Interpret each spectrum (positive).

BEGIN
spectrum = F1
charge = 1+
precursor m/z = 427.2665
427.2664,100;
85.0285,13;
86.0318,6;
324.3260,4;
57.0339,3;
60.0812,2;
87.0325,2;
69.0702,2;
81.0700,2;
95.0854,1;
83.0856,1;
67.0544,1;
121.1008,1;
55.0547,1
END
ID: Ion formula probably C21H40NaO7+. It comes off at 433 s.
Peak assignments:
- 55.0547 C4H7+
- 57.0339 C3H5O+
- 67.0544 C5H7+
- 69.0702 C5H9+
- 81.0700 C6H9+
- 83.0856 C6H11+
- 85.0285 C4H5O2+
- 95.0854 C7H11+
- 121.1008 C9H13+
- 427.2664 C21H40NaO7+ precursor

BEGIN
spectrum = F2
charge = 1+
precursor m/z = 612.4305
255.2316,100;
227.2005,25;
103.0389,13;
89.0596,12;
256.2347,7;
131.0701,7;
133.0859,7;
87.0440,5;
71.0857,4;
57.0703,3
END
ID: Tentatively CCCCCCCCCCCC(=O)OCCOCCOCCOCCOCCOCCOCCOCCOC(C)=O or a related isomer (C30H58O11, [M+NH4]+). Class: Fatty Acyls. A better scan would help confirm this. It comes off at 435 s.
Peak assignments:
- 87.0440 C4H7O2+
- 89.0596 C4H9O2+
- 103.0389 C4H7O3+
- 131.0701 C6H11O3+
- 227.2005 C14H27O2+
- 255.2316 C16H31O2+
Structure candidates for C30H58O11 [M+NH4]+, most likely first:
- CCCCCCCCCCCC(=O)OCCOCCOCCOCCOCCOCCOCCOCCOC(C)=O 0.55
- CCCCCCCCCCCC(=O)OCCOCCOCCOCCOCCOCCOCCOCCC(=O)OC 0.04
- none of these 0.41

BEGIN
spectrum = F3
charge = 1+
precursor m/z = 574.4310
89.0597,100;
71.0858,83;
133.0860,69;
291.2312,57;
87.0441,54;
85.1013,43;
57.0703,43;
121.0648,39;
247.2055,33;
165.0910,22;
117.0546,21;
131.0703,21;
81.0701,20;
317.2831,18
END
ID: C31H60NO8+; most likely C31H56O8 as [M+NH4]+. No structure assigned. It comes off at 433 s.
Peak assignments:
- 57.0703 C4H9+
- 71.0858 C5H11+
- 81.0701 C6H9+
- 85.1013 C6H13+
- 87.0441 C4H7O2+
- 117.0546 C5H9O3+
- 121.0648 C8H9O+
- 131.0703 C6H11O3+
- 165.0910 C10H13O2+
- 247.2055 C17H27O+
- 291.2312 C19H31O2+
Structure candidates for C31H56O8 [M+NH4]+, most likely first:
- CCCCCCCCCc1ccc(OCCOCCOCCOCCOCCOCCOCCOCC)cc1 0.11
- CCCCCCCCCCCc1ccc(OCCOCCOCCOCCOCCOCCOCCO)cc1 (in silico) 0.05
- none of these 0.84

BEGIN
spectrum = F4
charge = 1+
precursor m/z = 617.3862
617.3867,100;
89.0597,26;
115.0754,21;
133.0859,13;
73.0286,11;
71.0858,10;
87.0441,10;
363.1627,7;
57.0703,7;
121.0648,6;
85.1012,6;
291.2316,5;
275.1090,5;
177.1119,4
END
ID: C30H58NaO11+; most likely C30H58O11 as [M+Na]+. No structure assigned. It comes off at 435 s.
Peak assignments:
- 57.0703 C4H9+
- 71.0858 C5H11+
- 73.0286 C3H5O2+
- 85.1012 C6H13+
- 87.0441 C4H7O2+
- 89.0597 C4H9O2+
- 115.0754 C6H11O2+
- 121.0648 C8H9O+
- 177.1119 C8H17O4+
- 275.1090 C10H20NaO7+
- 291.2316 C19H31O2+
- 363.1627 C14H28NaO9+
- 617.3867 C30H58NaO11+ precursor
Structure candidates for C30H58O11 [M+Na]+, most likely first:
- CCCCCCCCCCCCCC(=O)OCCOCCOCCOCCOCCOCCOCCOCC(=O)O (in silico) 0.15
- CCCCCCCCCCC=COCCOCCOCCOCCOCCOCCOCCOCCOCC(=O)O (in silico) 0.03
- none of these 0.82

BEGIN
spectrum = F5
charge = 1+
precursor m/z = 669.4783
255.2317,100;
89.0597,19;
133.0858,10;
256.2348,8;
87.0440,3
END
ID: Candidate ion formulas, none certain: C34H69O12+, score 0.60; C35H65N4O8+, score 0.11. If right, neutral C34H68O12, [M+H]+. Assuming C34H69O12+: fragment formulas: 255.2317 C16H31O2+, 89.0597 C4H9O2+. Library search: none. It comes off at 433 s.

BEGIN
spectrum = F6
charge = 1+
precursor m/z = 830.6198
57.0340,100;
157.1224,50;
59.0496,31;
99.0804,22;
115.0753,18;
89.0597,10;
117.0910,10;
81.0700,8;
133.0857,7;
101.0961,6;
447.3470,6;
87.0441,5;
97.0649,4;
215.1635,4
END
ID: Ion formula probably C42H88NO14+. It comes off at 433 s.
Peak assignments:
- 57.0340 C3H5O+
- 59.0496 C3H7O+
- 81.0700 C6H9+
- 87.0441 C4H7O2+
- 89.0597 C4H9O2+
- 97.0649 C6H9O+
- 99.0804 C6H11O+
- 101.0961 C6H13O+
- 115.0753 C6H11O2+
- 117.0910 C6H13O2+
- 157.1224 C9H17O2+
- 447.3470 C28H47O4+
Structure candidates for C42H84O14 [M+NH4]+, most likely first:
- C=CCOCC(C)OCC(C)OCC(C)OCC(C)OCC(C)OCC(C)OCC(C)OCC(C)OCC(C)OCC(C)OCC(C)OCC(C)OCC(C)O (in silico) 0.08
- C=CCOC(C)COC(C)COC(C)COC(C)COC(C)COC(C)COC(C)COC(C)COC(C)COC(C)COC(C)COC(C)COC(C)CO (in silico) 0.05
- none of these 0.87

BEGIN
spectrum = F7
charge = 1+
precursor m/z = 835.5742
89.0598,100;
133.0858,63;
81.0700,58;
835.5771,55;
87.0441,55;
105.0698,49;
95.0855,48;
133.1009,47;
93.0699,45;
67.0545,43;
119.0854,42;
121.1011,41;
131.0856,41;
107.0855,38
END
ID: By mass alone: 131.0856 C10H11+, 121.1011 C9H13+, 119.0854 C9H11+, 107.0855 C8H11+, 105.0698 C8H9+, 95.0855 C7H11+, 93.0699 C7H9+, 89.0598 C4H9O2+, 87.0441 C4H7O2+, 81.0700 C6H9+, 67.0545 C5H7+. No confident formula. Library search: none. It comes off at 434 s.

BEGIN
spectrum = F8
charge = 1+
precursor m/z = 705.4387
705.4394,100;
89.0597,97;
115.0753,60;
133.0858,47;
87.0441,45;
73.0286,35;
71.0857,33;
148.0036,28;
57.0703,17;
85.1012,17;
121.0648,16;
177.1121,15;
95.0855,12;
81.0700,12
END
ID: Ion formula probably C34H66NaO13+. It comes off at 433 s.
Peak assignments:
- 57.0703 C4H9+
- 71.0857 C5H11+
- 73.0286 C3H5O2+
- 81.0700 C6H9+
- 85.1012 C6H13+
- 87.0441 C4H7O2+
- 89.0597 C4H9O2+
- 95.0855 C7H11+
- 115.0753 C6H11O2+
- 121.0648 C8H9O+
- 177.1121 C8H17O4+
- 705.4394 C34H66NaO13+ precursor
Structure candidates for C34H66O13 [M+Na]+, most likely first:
- CCCCCCCCCCCCCC(=O)OCCOCCOCCOCCOCCOCCOCCOCCOCCOCC(=O)O (in silico) 0.09
- CCCCCCCCCCCC(=O)OCCOCCOCCOCCOCCOCCOCCOCCOCCOCCOC(C)=O 0.05
- CCCCCCCCCC(=O)OCCOCCOCCOCCOCCOCCOCCOCCOCCOCCOC(=O)CCC 0.03
- none of these 0.83

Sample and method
Source: Homo sapiens
Acquired on: Q Exactive
Study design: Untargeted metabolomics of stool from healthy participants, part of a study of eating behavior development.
This injection: extract: ethanol-water (9:1); material: stool; clinical group: healthy; method: C18 RP-UHPLC, Q Exactive, positive mode
Title: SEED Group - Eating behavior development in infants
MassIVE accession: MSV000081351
